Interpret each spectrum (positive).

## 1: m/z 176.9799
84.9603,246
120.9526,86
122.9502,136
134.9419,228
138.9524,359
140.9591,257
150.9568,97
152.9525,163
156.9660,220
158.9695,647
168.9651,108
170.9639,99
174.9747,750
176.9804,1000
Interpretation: Likely inorganic or metal-containing ion. RT = 1.9 min

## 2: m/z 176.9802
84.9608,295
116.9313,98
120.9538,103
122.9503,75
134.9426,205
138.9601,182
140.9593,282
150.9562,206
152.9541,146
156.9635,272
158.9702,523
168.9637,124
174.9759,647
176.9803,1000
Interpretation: Likely inorganic or metal-containing ion. RT = 2.0 min

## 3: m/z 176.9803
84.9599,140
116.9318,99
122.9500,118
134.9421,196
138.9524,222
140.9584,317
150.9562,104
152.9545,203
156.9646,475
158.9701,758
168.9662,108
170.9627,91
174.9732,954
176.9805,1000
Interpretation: Likely inorganic or metal-containing ion. RT = 2.0 min

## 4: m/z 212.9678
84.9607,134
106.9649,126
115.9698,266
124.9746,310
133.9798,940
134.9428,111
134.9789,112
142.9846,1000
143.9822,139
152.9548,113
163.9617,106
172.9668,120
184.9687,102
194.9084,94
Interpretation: Likely inorganic or metal-containing ion. RT = 2.1 min

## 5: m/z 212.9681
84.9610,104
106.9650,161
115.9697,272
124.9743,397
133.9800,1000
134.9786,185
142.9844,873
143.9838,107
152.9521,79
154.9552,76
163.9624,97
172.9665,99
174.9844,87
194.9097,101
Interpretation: Likely inorganic or metal-containing ion. RT = 2.1 min

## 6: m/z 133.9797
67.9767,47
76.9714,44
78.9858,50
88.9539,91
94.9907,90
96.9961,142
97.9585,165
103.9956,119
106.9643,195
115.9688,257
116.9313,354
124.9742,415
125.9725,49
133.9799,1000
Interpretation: Likely inorganic or metal-containing ion. RT = 2.2 min

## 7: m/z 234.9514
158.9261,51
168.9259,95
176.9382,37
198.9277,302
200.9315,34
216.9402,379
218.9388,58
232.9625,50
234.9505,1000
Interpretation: Likely inorganic or metal-containing ion. RT = 2.2 min

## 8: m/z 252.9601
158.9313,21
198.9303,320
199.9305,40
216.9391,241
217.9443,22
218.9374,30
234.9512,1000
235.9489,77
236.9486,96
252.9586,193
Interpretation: Likely inorganic or metal-containing ion. RT = 2.2 min

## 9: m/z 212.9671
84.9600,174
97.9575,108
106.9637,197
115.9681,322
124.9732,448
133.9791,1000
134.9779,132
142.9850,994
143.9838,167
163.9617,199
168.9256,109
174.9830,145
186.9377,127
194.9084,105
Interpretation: Likely inorganic or metal-containing ion. RT = 2.4 min

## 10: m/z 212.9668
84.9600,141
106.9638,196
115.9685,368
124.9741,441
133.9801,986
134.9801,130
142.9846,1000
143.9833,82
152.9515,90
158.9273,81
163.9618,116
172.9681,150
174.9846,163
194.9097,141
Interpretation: Likely inorganic or metal-containing ion. RT = 2.4 min

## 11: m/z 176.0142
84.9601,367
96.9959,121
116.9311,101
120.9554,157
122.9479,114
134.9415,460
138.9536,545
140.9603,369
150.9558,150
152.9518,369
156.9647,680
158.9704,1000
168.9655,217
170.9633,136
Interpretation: Likely inorganic or metal-containing ion. RT = 2.5 min

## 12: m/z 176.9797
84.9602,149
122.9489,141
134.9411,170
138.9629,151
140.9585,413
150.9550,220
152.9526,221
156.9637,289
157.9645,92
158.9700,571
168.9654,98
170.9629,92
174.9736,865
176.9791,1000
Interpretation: Likely inorganic or metal-containing ion. RT = 2.6 min

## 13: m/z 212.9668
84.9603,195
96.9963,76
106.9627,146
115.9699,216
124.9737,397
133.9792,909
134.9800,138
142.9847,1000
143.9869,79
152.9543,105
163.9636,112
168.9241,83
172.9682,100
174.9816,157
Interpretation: Likely inorganic or metal-containing ion. RT = 2.6 min

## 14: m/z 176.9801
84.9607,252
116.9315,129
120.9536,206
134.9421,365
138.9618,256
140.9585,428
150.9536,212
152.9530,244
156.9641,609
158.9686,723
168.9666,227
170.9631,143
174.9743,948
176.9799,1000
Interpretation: Likely inorganic or metal-containing ion. RT = 2.6 min

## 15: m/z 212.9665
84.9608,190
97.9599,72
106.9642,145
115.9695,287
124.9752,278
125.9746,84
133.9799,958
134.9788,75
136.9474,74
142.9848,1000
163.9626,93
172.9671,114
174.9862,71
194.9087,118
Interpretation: Likely inorganic or metal-containing ion. RT = 2.6 min

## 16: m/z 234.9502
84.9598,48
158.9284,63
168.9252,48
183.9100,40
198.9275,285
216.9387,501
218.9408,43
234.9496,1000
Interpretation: Likely inorganic or metal-containing ion. RT = 2.7 min

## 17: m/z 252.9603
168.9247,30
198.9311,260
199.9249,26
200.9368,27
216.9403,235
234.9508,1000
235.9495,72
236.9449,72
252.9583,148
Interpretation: Likely inorganic or metal-containing ion. RT = 2.8 min

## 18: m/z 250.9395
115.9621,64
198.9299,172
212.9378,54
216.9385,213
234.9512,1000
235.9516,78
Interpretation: Likely inorganic or metal-containing ion. RT = 3.1 min

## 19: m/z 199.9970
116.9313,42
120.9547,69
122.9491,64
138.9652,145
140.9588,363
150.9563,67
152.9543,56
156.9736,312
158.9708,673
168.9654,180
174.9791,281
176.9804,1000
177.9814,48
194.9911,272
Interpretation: Likely inorganic or metal-containing ion. RT = 3.2 min

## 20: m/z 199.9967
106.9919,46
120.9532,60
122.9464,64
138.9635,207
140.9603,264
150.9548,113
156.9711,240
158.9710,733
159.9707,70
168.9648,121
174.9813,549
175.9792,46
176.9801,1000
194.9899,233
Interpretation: Likely inorganic or metal-containing ion. RT = 3.8 min

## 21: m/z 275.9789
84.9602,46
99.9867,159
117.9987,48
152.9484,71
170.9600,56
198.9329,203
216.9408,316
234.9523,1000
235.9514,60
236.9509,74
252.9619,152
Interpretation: Likely inorganic or metal-containing ion. RT = 4.2 min

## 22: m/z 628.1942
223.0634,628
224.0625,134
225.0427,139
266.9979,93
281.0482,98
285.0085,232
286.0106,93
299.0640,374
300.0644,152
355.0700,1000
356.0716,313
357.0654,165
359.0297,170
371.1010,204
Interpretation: Likely siloxane background ion. RT = 9.2 min

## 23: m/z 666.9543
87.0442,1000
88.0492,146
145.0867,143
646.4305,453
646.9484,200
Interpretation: Losses from the precursor: HF to 646.9484. RT = 9.5 min

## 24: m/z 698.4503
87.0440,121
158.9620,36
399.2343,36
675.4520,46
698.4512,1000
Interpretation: Likely siloxane background ion. A better scan would help confirm this. RT = 9.6 min

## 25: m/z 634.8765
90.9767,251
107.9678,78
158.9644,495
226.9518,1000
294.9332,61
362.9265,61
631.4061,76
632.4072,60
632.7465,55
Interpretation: Likely inorganic or metal-containing ion. RT = 11.1 min

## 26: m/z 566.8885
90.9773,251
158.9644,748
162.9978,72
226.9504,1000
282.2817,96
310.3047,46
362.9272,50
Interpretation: Likely inorganic or metal-containing ion. RT = 11.2 min

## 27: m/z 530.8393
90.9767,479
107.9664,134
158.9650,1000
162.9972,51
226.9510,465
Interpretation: Reads as salt cluster ion (C5H9O12Cl2Na7K+). RT = 11.4 min

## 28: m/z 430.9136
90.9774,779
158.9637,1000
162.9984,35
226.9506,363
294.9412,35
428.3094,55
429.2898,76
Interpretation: Likely inorganic or metal-containing ion. RT = 11.5 min

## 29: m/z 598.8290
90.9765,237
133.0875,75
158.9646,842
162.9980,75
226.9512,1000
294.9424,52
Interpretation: Likely inorganic or metal-containing ion. RT = 11.5 min

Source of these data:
Acquired on: maXis
Run type: blank
Method: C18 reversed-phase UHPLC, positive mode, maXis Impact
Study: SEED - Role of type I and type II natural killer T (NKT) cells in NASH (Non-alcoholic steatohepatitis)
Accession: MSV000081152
